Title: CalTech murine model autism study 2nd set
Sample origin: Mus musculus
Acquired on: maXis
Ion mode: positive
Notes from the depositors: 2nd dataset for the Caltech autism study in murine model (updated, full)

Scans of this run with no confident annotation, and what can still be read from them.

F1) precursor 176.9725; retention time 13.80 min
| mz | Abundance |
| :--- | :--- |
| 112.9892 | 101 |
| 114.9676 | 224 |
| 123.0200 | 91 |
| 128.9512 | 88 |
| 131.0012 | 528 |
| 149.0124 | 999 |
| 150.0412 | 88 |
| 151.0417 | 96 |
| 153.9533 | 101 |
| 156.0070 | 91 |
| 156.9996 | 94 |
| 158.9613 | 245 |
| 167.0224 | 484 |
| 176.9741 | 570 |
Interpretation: Precursor loses H2O to 158.9613.

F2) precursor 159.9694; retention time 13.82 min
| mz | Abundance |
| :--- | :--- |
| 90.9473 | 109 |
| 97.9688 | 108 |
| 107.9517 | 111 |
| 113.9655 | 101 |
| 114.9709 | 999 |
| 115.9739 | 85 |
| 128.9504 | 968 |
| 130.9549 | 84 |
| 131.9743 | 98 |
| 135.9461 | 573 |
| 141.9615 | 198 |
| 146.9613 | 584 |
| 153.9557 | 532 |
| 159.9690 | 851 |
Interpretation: Reads as inorganic or metal-containing ion.

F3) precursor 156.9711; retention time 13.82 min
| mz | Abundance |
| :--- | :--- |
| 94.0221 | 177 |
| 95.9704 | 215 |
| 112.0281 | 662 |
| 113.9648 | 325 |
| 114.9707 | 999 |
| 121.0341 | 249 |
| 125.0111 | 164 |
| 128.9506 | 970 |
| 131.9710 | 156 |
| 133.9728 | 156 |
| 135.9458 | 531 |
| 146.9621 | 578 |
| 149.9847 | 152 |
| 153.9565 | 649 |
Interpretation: Reads as inorganic or metal-containing ion.
